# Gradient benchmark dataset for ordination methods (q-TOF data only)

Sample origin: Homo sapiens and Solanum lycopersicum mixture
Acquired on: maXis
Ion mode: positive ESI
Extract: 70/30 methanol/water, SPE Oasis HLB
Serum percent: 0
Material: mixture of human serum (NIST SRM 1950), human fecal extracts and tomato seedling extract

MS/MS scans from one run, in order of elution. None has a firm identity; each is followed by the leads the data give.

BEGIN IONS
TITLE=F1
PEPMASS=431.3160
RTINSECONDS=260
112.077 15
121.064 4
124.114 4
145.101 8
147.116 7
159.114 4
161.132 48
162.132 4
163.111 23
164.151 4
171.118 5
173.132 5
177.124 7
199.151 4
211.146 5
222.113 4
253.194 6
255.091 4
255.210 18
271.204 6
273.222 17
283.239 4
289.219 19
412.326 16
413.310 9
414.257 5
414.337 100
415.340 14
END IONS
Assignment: Ion formula probably C27H43O4+. This scan alone may not settle the call. Some main peaks are unassigned, so the spectrum may be mixed.

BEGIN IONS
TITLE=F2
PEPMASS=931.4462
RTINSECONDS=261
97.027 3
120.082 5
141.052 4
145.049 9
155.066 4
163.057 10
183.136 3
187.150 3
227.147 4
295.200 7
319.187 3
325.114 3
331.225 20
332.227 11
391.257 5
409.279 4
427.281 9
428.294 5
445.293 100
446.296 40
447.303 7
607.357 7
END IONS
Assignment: Ion formula probably C45H71O20+. Likely class: Steroids and steroid derivatives. This scan alone may not settle the call. Confidence 0.79.
Candidates for C45H70O20 [M+H]+, with the chance of each: 27% CC1CCC2(OC1)OC1CC3C4CCC5CC(OC6OC(CO)C(OC7OC(CO)C(O)C(O)C7OC7OC(CO)C(O)C(O)C7O)C(O)C6O)C(O)CC5(C)C4=CC(=O)C3(C)C1C2C; 73% not listed
Peak assignments: 447.303: C34H39+; 445.293: C27H41O5+; 331.225: C21H31O3+; 145.049: C6H9O4+

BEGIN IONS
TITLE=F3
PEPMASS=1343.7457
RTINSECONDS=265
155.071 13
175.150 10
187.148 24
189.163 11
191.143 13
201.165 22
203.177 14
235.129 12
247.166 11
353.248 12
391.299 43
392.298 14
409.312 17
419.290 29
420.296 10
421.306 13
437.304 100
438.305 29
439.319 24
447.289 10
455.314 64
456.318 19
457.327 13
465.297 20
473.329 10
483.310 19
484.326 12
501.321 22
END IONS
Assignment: [M+H]+ of C72H110O23; a weak lead is CC1CCC2(C(=O)OC3OC(CO)C(O)C(O)C3O)CCC3(C)C(=CCC4C5(C)CC(O)C(OC(=O)C6(C)C(O)C(O)CC7(C)C6CCC6(C)C7CC=C7C8C(O)C(C)(C)CCC8(C(=O)OC8OC(CO)C(O)C(O)C8O)CCC76C)C(C)(C(=O)O)C5CCC43C)C2C1(C)O or something close to it. Confidence 0.51.
Candidates for C72H110O23 [M+H]+, with the chance of each: 18% CC1CCC2(C(=O)OC3OC(CO)C(O)C(O)C3O)CCC3(C)C(=CCC4C5(C)CC(O)C(O)C(C)(C(=O)OC6C(O)CC7(C)C(CCC8(C)C7CC=C7C9C(C(=O)OC%10OC(CO)C(O)C(O)C%10O)(CCC(C)C9(C)O)CCC78C)C6(C)C(=O)O)C5CCC43C)C2C1(C)O; 10% CC1CCC2(C(=O)OC3OC(CO)C(O)C(O)C3O)CCC3(C)C(=CCC4C5(C)CC(O)C(OC(=O)C6(C)C(O)C(O)CC7(C)C6CCC6(C)C7CC=C7C8C(O)C(C)(C)CCC8(C(=O)OC8OC(CO)C(O)C(O)C8O)CCC76C)C(C)(C(=O)O)C5CCC43C)C2C1(C)O; 5% CC1CCC2(C(=O)OC3OC(CO)C(O)C(O)C3O)CCC3(C)C(=CCC4C5(C)CC(O)C(O)C(C)(C(=O)OC6C(O)CC7(C)C(CCC8(C)C7CC=C7C9C(O)C(C)(C)CCC9(C(=O)OC9OC(CO)C(O)C(O)C9O)CCC78C)C6(C)C(=O)O)C5CCC43C)C2C1(C)O; 67% not listed
Peak assignments: 501.321: C30H45O6+; 483.310: C30H43O5+; 455.314: C29H43O4+; 447.289: C30H39O3+; 439.319: C29H43O3+; 437.304: C29H41O3+; 391.299: C28H39O+; 353.248: C24H33O2+; 191.143: C13H19O+; 189.163: C14H21+; 187.148: C14H19+; 155.071: C8H11O3+

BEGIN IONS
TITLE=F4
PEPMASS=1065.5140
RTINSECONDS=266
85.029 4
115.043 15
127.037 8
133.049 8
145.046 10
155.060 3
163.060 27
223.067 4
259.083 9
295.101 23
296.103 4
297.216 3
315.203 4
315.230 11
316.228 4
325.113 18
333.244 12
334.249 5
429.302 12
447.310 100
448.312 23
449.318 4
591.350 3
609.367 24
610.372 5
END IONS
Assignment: [M+H]+ of C50H80O24; a weak lead is CC1CCC2(OC1)OC1CC3C4CC(O)C5CC(OC6OC(CO)C(OC7OC(CO)C(O)C(OC8OCC(O)C(O)C8O)C7OC7OC(CO)C(O)C(O)C7O)C(O)C6O)CCC5(C)C4CC(=O)C3(C)C1C2C or something close to it. Likely class: Steroids and steroid derivatives. Confidence 0.52.
Candidates for C50H80O24 [M+H]+, with the chance of each: 10% CC1CCC2(OC1)OC1CC3C4CCC5CC(OC6OC(CO)C(OC7OC(CO)C(O)C(OC8OCC(O)C(O)C8O)C7OC7OC(CO)C(O)C(O)C7O)C(O)C6O)C(O)CC5(C)C4CC(=O)C3(C)C1C2C; 4% CC1CCC2(OC1)OC1CC3C4CC(O)C5CC(OC6OC(CO)C(OC7OC(CO)C(OC8OCC(O)C(O)C8O)C(O)C7OC7OC(CO)C(O)C(O)C7O)C(O)C6O)CCC5(C)C4CC(=O)C3(C)C1C2C; 3% CC1CCC2(OC1)OC1CC3C4CC(O)C5CC(OC6OC(CO)C(OC7OC(CO)C(O)C(OC8OCC(O)C(O)C8O)C7OC7OC(CO)C(O)C(O)C7O)C(O)C6O)CCC5(C)C4CC(=O)C3(C)C1C2C; 83% not listed
Peak assignments: 447.310: C27H43O5+; 325.113: C12H21O10+; 315.230: C21H31O2+; 295.101: C11H19O9+; 163.060: C6H11O5+; 133.049: C5H9O4+

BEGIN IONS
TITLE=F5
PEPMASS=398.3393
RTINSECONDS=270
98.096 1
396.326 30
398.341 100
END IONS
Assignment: Composition C27H44NO+; not identified further.

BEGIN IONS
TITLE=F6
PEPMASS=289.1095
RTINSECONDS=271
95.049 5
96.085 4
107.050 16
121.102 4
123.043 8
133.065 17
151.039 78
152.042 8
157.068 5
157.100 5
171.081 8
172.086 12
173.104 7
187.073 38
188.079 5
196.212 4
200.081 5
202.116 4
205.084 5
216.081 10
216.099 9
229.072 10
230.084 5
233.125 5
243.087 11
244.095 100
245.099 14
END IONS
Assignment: Small ions: 172.086 C10H10N3+, 95.049 C6H7O+. No confident formula. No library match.

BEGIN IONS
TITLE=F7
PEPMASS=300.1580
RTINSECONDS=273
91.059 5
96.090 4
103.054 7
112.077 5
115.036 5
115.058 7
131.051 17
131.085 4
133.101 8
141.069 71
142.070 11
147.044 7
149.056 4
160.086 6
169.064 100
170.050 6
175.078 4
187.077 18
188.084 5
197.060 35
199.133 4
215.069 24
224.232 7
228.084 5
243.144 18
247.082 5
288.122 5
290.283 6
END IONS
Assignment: Tentative formulas, best first: C18H22NO3+, score 0.65. The first would be C18H21NO3 as [M+H]+. If C18H22NO3+: fragments: 197.060 C13H9O2+, 169.064 C12H9O+, 147.044 C9H7O2+, 141.069 C11H9+, 133.101 C10H13+, 103.054 C8H7+. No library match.

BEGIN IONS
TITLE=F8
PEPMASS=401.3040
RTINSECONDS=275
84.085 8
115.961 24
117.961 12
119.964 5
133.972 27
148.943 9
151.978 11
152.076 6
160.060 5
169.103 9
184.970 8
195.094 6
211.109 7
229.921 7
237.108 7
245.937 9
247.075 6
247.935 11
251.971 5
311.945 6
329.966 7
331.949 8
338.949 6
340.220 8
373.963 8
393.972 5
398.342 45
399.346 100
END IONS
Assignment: Ion formula probably C26H41O3+. This scan alone may not settle the call. Some main peaks are unassigned, so the spectrum may be mixed.

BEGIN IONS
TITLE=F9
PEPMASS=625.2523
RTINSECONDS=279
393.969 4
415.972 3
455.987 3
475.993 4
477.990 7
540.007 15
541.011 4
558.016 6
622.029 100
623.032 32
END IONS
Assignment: Ion formula probably C36H37N2O8+. Some main peaks are unassigned, so the spectrum may be mixed.

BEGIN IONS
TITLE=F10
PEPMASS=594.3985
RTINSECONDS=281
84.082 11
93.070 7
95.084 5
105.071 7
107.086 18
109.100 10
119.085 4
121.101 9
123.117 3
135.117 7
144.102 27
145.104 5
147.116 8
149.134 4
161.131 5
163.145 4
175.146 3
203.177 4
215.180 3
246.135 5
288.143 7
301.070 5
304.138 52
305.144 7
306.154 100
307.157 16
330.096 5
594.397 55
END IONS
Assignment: Small ions: 147.116 C11H15+, 144.102 C7H14NO2+, 135.117 C10H15+, 121.101 C9H13+, 109.100 C8H13+, 107.086 C8H11+, 93.070 C7H9+. No confident formula. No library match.

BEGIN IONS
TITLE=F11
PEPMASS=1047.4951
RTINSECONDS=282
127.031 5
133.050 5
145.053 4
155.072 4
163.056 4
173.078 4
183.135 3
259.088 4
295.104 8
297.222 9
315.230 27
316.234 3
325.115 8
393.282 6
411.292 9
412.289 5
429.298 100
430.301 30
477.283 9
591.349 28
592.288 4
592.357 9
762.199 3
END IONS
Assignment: Ion C50H79O23+, likely [M+H]+ of C50H78O23; structure open. Likely class: Steroids and steroid derivatives. Confidence 0.92.
Candidates for C50H78O23 [M+H]+, with the chance of each: 30% CC1CCC2(OC1)OC1CC3C4CCC5CC(OC6OC(CO)C(OC7OC(CO)C(O)C(OC8OCC(O)C(O)C8O)C7OC7OC(CO)C(O)C(O)C7O)C(O)C6O)CCC5(C)C4=CC(=O)C3(C)C1C2C; 70% not listed
Peak assignments: 477.283: C27H41O7+; 429.298: C27H41O4+; 315.230: C21H31O2+; 297.222: C21H29O+; 133.050: C5H9O4+

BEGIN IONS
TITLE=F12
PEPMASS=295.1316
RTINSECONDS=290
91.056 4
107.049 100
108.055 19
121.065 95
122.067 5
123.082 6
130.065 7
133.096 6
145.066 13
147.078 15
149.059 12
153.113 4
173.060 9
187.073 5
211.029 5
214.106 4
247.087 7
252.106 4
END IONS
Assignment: Small ions: 130.065 C9H8N+, 121.065 C8H9O+, 107.049 C7H7O+. No confident formula. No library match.

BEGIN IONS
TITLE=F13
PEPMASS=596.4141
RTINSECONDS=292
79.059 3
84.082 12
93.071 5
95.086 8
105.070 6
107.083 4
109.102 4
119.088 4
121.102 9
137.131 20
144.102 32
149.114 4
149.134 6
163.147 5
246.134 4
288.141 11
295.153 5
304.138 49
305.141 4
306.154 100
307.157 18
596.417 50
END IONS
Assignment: Small ions: 144.102 C7H14NO2+, 105.070 C8H9+, 95.086 C7H11+. No confident formula. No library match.

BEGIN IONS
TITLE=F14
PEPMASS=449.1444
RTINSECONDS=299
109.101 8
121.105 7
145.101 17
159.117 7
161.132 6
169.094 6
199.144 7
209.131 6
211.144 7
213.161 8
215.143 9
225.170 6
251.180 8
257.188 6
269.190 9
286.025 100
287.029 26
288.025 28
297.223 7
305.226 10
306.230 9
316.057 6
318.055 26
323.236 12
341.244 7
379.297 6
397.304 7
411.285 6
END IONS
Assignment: Ion C22H26ClN2O6+, likely [M+H]+ of C22H25ClN2O6; structure open. This scan alone may not settle the call. Confidence 0.82.
Candidates for C22H25ClN2O6 [M+H]+, with the chance of each: 18% CCOC(=O)c1c(COCCNC(C)=O)nc(C)c(C(=O)OC)c1-c1ccccc1Cl (in silico); 82% not listed
Peak assignments: 318.055: C19H11ClN2O+•; 316.057: C13H15ClNO6+; 288.025: C11H11ClNO6+; 286.025: C15H9ClNO3+; 269.190: C19H25O+; 257.188: C18H25O+; 251.180: C19H23+; 215.143: C15H19O+; 211.144: C11H19N2O2+; 209.131: C16H17+; 199.144: C10H19N2O2+; 161.132: C12H17+; 159.117: C12H15+; 145.101: C11H13+; 109.101: C8H13+

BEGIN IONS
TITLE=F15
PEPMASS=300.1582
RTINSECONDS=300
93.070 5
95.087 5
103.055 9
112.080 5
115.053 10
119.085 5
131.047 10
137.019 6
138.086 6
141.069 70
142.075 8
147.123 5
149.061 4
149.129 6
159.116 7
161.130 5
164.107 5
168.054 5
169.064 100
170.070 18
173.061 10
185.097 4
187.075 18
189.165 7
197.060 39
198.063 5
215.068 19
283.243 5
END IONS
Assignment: Small ions: 159.116 C12H15+, 141.069 C11H9+, 93.070 C7H9+. No confident formula. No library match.

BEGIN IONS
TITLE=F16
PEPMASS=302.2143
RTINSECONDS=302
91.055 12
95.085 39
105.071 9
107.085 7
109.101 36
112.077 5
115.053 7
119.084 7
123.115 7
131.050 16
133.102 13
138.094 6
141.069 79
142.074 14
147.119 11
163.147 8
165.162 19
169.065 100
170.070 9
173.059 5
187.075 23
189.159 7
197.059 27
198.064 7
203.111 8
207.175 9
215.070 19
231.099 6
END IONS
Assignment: Small ions: 109.101 C8H13+, 95.085 C7H11+. No confident formula. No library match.

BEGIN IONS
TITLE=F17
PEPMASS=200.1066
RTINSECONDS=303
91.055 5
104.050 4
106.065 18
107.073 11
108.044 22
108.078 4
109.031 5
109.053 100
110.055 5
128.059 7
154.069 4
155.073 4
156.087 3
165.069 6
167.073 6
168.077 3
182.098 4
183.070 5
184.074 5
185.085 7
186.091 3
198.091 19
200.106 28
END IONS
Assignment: Ion C13H14NO+, likely [M+H]+ of C13H13NO; structure open. Likely class: Benzene and substituted derivatives. Confidence 0.97.
Candidates for C13H13NO [M+H]+, with the chance of each: 21% 4-(2-methylanilino)phenol, Cc1ccccc1Nc1ccc(O)cc1; 79% not listed
Peak assignments: 200.106: C13H14NO+ precursor; 165.069: C13H9+; 109.053: C6H7NO+•; 108.044: C6H6NO+; 107.073: C7H9N+•; 106.065: C7H8N+; 104.050: C7H6N+; 91.055: C7H7+

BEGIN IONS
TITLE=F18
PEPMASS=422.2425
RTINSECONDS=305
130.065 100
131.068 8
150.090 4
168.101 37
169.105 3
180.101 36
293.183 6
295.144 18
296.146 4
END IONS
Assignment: Ion C25H32N3O3+, likely [M+H]+ of C25H31N3O3; structure open. Confidence 0.89.
Peak assignments: 295.144: C18H19N2O2+; 180.101: C10H14NO2+; 168.101: C9H14NO2+; 150.090: C9H12NO+; 130.065: C9H8N+

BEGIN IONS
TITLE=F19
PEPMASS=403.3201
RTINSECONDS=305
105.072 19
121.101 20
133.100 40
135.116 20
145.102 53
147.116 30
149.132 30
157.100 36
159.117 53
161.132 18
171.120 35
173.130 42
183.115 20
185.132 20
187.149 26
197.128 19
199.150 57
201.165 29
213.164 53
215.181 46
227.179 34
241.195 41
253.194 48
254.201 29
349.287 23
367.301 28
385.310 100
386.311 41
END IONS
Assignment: Ion formula probably C26H43O3+. Another ion of the same compound would help confirm this.
